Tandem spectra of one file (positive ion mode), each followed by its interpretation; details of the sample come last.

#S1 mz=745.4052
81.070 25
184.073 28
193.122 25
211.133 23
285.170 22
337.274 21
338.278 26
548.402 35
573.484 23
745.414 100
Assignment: Small ions: 81.070 C6H9+. Retention 326 s.

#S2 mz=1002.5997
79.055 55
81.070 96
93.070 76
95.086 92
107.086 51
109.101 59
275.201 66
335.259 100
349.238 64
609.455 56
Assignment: Small ions: 109.101 C8H13+, 107.086 C8H11+, 95.086 C7H11+, 93.070 C7H9+, 81.070 C6H9+, 79.055 C6H7+. Retention 327 s.

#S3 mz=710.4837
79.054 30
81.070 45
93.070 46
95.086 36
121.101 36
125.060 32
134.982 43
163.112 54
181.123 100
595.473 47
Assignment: Small ions: 163.112 C11H15O+, 125.060 C7H9O2+, 121.101 C9H13+, 95.086 C7H11+, 93.070 C7H9+, 81.070 C6H9+, 79.054 C6H7+. Retention 328 s.

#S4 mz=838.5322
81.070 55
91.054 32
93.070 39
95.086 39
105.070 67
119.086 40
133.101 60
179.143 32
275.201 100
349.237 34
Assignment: Best ion formula, uncertain: C45H76NO13+. Confidence 0.51. Retention 329 s.
Peak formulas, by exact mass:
81.070: C6H9+
91.054: C7H7+
93.070: C7H9+
95.086: C7H11+
105.070: C8H9+
119.086: C9H11+
133.101: C10H13+
179.143: C12H19O+
275.201: C18H27O2+
349.237: C21H33O4+

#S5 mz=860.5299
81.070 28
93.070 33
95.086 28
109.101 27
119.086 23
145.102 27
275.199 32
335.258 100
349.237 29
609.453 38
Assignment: Small ions: 145.102 C11H13+, 119.086 C9H11+, 109.101 C8H13+, 95.086 C7H11+, 93.070 C7H9+, 81.070 C6H9+. Retention 334 s.

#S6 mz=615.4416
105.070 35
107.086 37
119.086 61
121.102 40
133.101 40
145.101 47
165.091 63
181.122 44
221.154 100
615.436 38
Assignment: Best ion formula, uncertain: C41H59O4+. Confidence 0.64. Retention 344 s.
Peak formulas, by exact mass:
105.070: C8H9+
107.086: C8H11+
119.086: C9H11+
121.102: C9H13+
133.101: C10H13+
145.101: C11H13+
165.091: C10H13O2+
181.122: C11H17O2+
221.154: C14H21O2+
615.436: C41H59O4+ precursor

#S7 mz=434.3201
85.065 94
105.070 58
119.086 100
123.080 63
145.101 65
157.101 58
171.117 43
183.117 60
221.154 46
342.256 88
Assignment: Small ions: 171.117 C13H15+, 157.101 C12H13+, 145.101 C11H13+, 123.080 C8H11O+, 119.086 C9H11+, 105.070 C8H9+, 85.065 C5H9O+. Candidate ion formulas, none certain: C25H44N3OS+ (score 0.18, explains 91%). Retention 347 s.

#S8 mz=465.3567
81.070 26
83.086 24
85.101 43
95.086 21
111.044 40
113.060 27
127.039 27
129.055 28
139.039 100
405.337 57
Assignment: Best ion formula, uncertain: C28H49O5+. Confidence 0.59. Retention 354 s.
Peak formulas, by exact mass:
81.070: C6H9+
83.086: C6H11+
85.101: C6H13+
95.086: C7H11+
111.044: C6H7O2+
113.060: C6H9O2+
127.039: C6H7O3+
129.055: C6H9O3+
139.039: C7H7O3+
405.337: C26H45O3+ (loss of C2H4O2)

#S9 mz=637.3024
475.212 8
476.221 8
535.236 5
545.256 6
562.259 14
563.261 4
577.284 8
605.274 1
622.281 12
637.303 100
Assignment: Best ion formula, uncertain: C37H41N4O6+. Class: Tetrapyrroles and derivatives. Confidence 0.51. Retention 356 s.
Peak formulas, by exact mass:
545.256: C34H33N4O3+ (loss of C3H8O3)
562.259: C36H36NO5+ (loss of CH5N3O)
622.281: C36H38N4O6+•
637.303: C37H41N4O6+ precursor
Structure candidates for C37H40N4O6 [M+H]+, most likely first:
C=Cc1c(C)c2cc3[nH]c(cc4nc(c(CC(=O)OC)c5nc(cc1[nH]2)C(C)=C5C(=O)OC)C(CCC(=O)OC)C4C)c(C)c3C=C: 34%
C=Cc1c(C)c2cc3nc(c(CC(=O)OC)c4nc(cc5[nH]c(cc1[nH]2)c(C)c5CC)C(C)=C4C(=O)OC)C(=CCC(=O)OC)C3C: 4%
not listed: 62%

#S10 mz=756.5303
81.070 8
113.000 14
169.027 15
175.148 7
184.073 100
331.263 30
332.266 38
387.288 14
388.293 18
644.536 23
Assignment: Small ions: 81.070 C6H9+. Retention 369 s.

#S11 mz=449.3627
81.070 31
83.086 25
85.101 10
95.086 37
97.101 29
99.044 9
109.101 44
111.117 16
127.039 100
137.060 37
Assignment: C28H49O4+; most likely C28H48O4 as [M+H]+. No structure assigned. Confidence 0.80. Retention 370 s.
Peak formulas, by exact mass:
81.070: C6H9+
83.086: C6H11+
85.101: C6H13+
95.086: C7H11+
97.101: C7H13+
99.044: C5H7O2+
109.101: C8H13+
111.117: C8H15+
127.039: C6H7O3+
137.060: C8H9O2+
Structure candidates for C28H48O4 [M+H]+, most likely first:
4-hydroxy-6-(2-oxotricosyl)pyran-2-one, CCCCCCCCCCCCCCCCCCCCCC(=O)Cc1cc(O)cc(=O)o1: 49%
CC(=O)C1(O)C(C)=C(C)C(=O)C12CCC(CCCC(C)CCCC(C)CCCC(C)C)O2: 10%
CCCCC=CCCCCCCCCCCCCCCCCC1(O)C(=O)C=CC(=O)C1O (in silico): 3%
not listed: 38%

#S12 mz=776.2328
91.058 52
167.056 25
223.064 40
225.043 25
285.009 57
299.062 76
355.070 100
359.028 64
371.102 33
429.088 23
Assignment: Likely siloxane background ion. Confidence 0.95. Retention 376 s.

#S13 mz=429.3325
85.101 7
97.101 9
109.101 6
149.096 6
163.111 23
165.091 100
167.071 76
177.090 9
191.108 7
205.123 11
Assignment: Small ions: 149.096 C10H13O+, 109.101 C8H13+, 97.101 C7H13+, 85.101 C6H13+. Retention 376 s.

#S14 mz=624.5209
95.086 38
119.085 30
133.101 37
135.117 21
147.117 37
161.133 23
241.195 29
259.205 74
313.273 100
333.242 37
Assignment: Best ion formula, uncertain: C37H70NO6+. Retention 384 s.
Peak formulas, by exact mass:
95.086: C7H11+
119.085: C9H11+
133.101: C10H13+
135.117: C10H15+
147.117: C11H15+
161.133: C12H17+
241.195: C18H25+
259.205: C18H27O+
313.273: C19H37O3+
333.242: C21H33O3+

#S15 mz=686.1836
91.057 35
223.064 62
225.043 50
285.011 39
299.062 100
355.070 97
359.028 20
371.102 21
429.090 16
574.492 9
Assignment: Likely siloxane background ion. Confidence 0.95. Retention 385 s.

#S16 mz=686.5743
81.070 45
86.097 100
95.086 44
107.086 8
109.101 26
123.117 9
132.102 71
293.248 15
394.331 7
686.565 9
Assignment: Small ions: 132.102 C6H14NO2+, 123.117 C9H15+, 109.101 C8H13+, 107.086 C8H11+, 95.086 C7H11+, 86.097 C5H12N+, 81.070 C6H9+. Commonly read as 86.097 (leucine or isoleucine immonium), though other structures fit. Candidate ion formulas, none certain: C43H76NO5+ (score 0.46, explains 93%). Retention 389 s.

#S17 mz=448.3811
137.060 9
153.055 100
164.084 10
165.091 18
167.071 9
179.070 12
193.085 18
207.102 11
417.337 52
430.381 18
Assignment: Small ions: 167.071 C9H11O3+, 153.055 C8H9O3+. Retention 391 s.

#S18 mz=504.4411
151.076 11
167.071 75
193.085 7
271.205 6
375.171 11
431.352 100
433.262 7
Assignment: Best ion formula, uncertain: C32H58NO3+. Confidence 0.61. Retention 393 s.
Peak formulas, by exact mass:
151.076: C9H11O2+
167.071: C9H11O3+
271.205: C19H27O+
431.352: C28H47O3+ (loss of C4H11N)

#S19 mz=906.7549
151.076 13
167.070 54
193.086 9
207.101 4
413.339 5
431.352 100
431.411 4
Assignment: Best ion formula, uncertain: C58H100NO6+. This ion alone may not settle the call. Confidence 0.83. Retention 394 s.
Peak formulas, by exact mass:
151.076: C9H11O2+
167.070: C9H11O3+
193.086: C11H13O3+
207.101: C12H15O3+
431.352: C28H47O3+
431.411: C26H55O4+

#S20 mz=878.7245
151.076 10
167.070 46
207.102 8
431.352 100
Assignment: C56H96NO6+; most likely C28H46O3 as [2M+NH4]+. No structure assigned. This ion alone may not settle the call. Confidence 0.70. Retention 394 s.
Peak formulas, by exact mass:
151.076: C9H11O2+
167.070: C9H11O3+
207.102: C12H15O3+
431.352: C28H47O3+

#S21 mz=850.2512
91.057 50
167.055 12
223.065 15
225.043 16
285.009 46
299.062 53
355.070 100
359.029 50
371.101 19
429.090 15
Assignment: Likely siloxane background ion. Confidence 0.95. Retention 396 s.

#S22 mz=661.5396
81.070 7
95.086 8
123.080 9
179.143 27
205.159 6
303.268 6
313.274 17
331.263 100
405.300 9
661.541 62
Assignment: Candidate ion formulas, none certain: C41H73O6+ (score 0.82, explains 100%). The first would be C41H72O6 as [M+H]+. Under C41H73O6+: assigned ions: 405.300 C25H41O4+, 331.263 C22H35O2+, 313.274 C19H37O3+, 303.268 C21H35O+, 205.159 C14H21O+, 179.143 C12H19O+, 123.080 C8H11O+, 95.086 C7H11+, 81.070 C6H9+. Retention 418 s.

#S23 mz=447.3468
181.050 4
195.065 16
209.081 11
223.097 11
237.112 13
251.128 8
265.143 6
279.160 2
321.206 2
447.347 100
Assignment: Best ion formula, uncertain: C28H47O4+. A better scan would help confirm this. Confidence 0.72. Retention 441 s.
Peak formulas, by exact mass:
181.050: C9H9O4+
195.065: C10H11O4+
209.081: C11H13O4+
223.097: C12H15O4+
237.112: C13H17O4+
251.128: C14H19O4+
265.143: C15H21O4+
279.160: C16H23O4+
321.206: C19H29O4+
447.347: C28H47O4+ precursor

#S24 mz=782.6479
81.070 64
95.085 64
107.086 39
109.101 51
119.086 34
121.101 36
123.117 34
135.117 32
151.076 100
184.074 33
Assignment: Small ions: 151.076 C9H11O2+, 135.117 C10H15+, 123.117 C9H15+, 121.101 C9H13+, 119.086 C9H11+, 109.101 C8H13+, 107.086 C8H11+, 95.085 C7H11+, 81.070 C6H9+. Retention 442 s.

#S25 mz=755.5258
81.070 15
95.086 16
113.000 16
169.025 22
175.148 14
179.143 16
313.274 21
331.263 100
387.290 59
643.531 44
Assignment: Small ions: 95.086 C7H11+, 81.070 C6H9+. Retention 459 s.

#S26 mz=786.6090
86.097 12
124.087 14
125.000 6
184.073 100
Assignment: Small ions: 124.087 C6H10N3+, 86.097 C5H12N+. Retention 463 s.

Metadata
Source: Cucumis melo
Acquired on: Q Exactive
Run details: material: leaf 5; treatment: uninoculated control
Title: bacterized plants
Keywords: Bacterized plants
